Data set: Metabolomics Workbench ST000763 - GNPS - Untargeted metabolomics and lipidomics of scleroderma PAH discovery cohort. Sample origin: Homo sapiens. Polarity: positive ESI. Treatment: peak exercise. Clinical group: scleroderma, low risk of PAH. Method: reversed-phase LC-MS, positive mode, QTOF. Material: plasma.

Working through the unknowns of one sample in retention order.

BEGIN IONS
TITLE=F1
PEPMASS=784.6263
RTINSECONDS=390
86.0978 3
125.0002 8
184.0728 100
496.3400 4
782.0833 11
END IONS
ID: Tentative composition C45H87NO7P+.
Peak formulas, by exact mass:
  125.0002 = C2H6O4P+
  184.0728 = C5H15NO4P+

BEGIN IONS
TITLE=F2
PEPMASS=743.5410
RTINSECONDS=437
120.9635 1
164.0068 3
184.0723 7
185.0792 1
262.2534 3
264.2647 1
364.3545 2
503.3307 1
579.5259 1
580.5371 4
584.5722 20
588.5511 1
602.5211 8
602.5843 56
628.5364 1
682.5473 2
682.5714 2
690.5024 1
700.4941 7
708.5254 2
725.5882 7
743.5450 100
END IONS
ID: Tentative composition C39H78NNaO8P+. The selected precursor is its M+1 isotope peak.

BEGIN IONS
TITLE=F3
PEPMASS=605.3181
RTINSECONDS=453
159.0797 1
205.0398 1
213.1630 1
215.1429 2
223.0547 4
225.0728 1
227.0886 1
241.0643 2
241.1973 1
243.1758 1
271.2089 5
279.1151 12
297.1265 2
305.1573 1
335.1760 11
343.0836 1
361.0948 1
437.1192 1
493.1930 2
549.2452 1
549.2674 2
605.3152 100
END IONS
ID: [M+H]+ of C33H50O6P2, probably Bis (2,4-di-tert-butylphenyl) pentaerythritol diphosphite, CC(C)(C)c1ccc(OP2OCC3(CO2)COP(Oc2ccc(C(C)(C)C)cc2C(C)(C)C)OC3)c(C(C)(C)C)c1. Class: Benzene and substituted derivatives.
Peak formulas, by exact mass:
  159.0797 = C11H11O+
  205.0398 = C4H15O5P2+
  213.1630 = C16H21+
  215.1429 = C15H19O+
  243.1758 = C17H23O+
  279.1151 = C15H20O3P+
  361.0948 = C15H23O6P2+
  493.1930 = C25H35O6P2+
  605.3152 = precursor
Structure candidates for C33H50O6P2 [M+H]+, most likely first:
  Bis (2,4-di-tert-butylphenyl) pentaerythritol diphosphite, CC(C)(C)c1ccc(OP2OCC3(CO2)COP(Oc2ccc(C(C)(C)C)cc2C(C)(C)C)OC3)c(C(C)(C)C)c1, p=76%
  not listed, p=24%

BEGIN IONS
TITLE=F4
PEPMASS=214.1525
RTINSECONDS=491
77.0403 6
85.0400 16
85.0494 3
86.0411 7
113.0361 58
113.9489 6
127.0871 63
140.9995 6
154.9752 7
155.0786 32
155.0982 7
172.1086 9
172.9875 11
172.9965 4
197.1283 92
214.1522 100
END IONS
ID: Precursor loses C3H9N to 155.0786. No confident formula. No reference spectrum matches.

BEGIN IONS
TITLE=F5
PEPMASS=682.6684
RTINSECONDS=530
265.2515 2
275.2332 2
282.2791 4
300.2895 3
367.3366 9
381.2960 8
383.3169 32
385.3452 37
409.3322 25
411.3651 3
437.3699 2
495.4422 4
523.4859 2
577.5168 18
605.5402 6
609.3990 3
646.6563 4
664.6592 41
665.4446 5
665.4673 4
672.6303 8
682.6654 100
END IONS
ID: Precursor loses H2O to 664.6592. Tentative formulas, best first: C43H88NO4+ 0.49. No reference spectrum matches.

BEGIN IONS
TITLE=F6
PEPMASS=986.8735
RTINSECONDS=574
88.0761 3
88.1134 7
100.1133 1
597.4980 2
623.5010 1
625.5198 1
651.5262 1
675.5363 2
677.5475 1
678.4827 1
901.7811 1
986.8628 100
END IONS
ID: Small ions: 100.1133 C6H14N+, 88.0761 C4H10NO+. No confident formula. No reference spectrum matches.

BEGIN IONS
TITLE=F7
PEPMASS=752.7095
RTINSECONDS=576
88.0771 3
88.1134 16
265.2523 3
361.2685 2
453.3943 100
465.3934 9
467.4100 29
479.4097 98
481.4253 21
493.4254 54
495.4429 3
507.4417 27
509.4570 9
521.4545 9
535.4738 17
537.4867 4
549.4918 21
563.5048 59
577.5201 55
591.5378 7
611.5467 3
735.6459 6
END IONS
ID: Tentative composition C47H94NO5+. This scan alone may not settle the call.

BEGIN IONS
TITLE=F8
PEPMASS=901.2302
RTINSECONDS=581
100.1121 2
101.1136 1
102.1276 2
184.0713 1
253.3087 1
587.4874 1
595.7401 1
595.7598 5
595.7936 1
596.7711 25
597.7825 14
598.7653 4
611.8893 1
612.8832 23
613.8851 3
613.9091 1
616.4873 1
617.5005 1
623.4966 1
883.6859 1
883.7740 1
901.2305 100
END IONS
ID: Small ions: 102.1276 C6H16N+, 100.1121 C6H14N+. No confident formula. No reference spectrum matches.

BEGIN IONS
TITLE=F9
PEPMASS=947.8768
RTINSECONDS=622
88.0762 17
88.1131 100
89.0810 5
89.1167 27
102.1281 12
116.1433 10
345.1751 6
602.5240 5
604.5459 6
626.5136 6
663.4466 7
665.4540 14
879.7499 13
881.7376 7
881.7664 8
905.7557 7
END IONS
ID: Small ions: 116.1433 C7H18N+, 102.1281 C6H16N+, 88.1131 C5H14N+, 88.0762 C4H10NO+. No confident formula. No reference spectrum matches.

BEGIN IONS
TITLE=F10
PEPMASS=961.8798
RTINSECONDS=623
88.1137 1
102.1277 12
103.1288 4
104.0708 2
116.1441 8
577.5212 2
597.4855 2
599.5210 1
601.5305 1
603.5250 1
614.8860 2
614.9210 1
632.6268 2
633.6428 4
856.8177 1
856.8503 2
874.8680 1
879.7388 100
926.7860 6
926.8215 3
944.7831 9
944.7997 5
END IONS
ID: Small ions: 116.1441 C7H18N+, 102.1277 C6H16N+. No confident formula. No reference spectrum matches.

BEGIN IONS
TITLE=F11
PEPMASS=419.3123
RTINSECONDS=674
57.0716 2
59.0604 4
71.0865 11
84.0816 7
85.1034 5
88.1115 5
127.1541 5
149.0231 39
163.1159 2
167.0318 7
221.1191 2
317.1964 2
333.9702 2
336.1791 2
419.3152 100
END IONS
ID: Small ions: 88.1115 C5H14N+, 84.0816 C5H10N+, 71.0865 C5H11+, 59.0604 C2H7N2+. No confident formula. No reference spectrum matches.

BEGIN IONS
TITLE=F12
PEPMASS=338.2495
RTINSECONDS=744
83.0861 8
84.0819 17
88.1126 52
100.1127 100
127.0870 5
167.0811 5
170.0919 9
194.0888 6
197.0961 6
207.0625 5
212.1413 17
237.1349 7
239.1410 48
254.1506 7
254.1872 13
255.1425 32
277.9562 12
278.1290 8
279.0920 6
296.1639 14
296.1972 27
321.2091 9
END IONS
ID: Small ions: 100.1127 C6H14N+, 88.1126 C5H14N+, 84.0819 C5H10N+, 83.0861 C6H11+. No confident formula. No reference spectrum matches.

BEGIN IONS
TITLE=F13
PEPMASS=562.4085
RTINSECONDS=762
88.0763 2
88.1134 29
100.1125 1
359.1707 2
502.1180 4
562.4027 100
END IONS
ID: Small ions: 100.1125 C6H14N+, 88.0763 C4H10NO+. No confident formula. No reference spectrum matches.

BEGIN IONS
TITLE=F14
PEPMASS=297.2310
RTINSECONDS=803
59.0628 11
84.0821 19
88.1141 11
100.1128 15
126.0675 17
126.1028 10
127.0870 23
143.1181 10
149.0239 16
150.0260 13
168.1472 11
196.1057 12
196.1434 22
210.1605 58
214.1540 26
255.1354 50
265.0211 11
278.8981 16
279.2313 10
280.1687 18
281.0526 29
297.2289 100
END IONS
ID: Small ions: 100.1128 C6H14N+. No confident formula. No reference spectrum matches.

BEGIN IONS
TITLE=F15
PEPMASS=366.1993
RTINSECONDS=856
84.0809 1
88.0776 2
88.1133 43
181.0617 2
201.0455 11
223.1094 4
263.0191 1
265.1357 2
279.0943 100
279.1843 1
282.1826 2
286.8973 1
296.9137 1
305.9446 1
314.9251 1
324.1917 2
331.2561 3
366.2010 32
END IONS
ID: Tentative formulas, best first: C22H28N3S+ 0.69. Under C22H28N3S+: fragment formulas: 279.0943 C17H15N2S+, 88.1133 C5H14N+. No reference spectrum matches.

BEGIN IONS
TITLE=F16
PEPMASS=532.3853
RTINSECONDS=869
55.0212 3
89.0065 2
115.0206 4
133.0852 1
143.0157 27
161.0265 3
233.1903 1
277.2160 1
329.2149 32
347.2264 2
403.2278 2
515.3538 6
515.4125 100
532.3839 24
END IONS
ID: Tentative composition C28H54NO8+. This scan alone may not settle the call. Much of the strong signal is not assigned to this ion.

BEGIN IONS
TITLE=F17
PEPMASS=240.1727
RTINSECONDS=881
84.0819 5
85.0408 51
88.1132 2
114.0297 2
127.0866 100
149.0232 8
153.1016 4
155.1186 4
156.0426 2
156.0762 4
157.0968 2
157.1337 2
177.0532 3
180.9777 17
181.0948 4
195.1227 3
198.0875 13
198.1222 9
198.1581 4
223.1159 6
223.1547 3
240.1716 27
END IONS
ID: Small ions: 85.0408 C3H5N2O+, 84.0819 C5H10N+. No confident formula. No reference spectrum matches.

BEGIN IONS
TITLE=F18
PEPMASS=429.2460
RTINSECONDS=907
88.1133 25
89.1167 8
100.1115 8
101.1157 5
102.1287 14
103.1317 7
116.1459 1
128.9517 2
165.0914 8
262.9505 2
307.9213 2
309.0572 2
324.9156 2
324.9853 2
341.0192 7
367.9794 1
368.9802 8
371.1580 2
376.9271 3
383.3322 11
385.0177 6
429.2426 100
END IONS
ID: Small ions: 102.1287 C6H16N+, 100.1115 C6H14N+, 88.1133 C5H14N+. No confident formula. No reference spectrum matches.

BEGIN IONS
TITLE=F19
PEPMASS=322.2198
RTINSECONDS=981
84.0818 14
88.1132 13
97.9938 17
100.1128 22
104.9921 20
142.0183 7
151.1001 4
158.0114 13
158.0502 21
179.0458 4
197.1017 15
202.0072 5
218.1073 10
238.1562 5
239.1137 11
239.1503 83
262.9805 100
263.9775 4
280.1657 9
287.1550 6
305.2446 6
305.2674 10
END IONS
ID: Small ions: 100.1128 C6H14N+, 88.1132 C5H14N+, 84.0818 C5H10N+. No confident formula. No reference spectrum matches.

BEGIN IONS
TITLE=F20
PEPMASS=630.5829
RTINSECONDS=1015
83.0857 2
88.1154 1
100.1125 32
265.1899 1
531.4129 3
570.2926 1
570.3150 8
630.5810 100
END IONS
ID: Small ions: 100.1125 C6H14N+, 83.0857 C6H11+. Tentative formulas, best first: C41H76NO3+ 0.38. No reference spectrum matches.

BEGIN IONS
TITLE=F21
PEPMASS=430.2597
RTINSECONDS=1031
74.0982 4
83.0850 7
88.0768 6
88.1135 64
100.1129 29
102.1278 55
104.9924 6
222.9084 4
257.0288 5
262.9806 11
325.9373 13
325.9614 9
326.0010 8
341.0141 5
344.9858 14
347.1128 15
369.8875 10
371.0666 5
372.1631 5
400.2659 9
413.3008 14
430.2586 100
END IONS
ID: Small ions: 102.1278 C6H16N+, 100.1129 C6H14N+, 88.0768 C4H10NO+, 83.0850 C6H11+. No confident formula. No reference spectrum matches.

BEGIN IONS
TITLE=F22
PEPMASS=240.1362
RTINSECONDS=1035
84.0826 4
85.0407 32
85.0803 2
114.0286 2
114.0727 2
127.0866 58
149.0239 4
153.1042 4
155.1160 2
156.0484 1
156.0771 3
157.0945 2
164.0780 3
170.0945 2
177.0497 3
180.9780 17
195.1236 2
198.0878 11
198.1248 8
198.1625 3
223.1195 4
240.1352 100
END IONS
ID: Precursor loses C2H2O to 198.1248. Small ions: 85.0407 C3H5N2O+. No confident formula. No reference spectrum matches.

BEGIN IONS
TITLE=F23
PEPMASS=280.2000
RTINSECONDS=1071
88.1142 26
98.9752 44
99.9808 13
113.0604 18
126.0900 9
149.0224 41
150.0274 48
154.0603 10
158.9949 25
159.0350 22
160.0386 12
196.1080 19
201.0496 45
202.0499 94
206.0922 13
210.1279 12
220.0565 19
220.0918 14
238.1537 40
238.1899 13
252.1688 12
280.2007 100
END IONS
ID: Precursor loses C2H4 to 252.1688, C2H2O to 238.1899, C3H6 to 238.1537. Small ions: 113.0604 C6H9O2+. No confident formula. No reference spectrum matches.
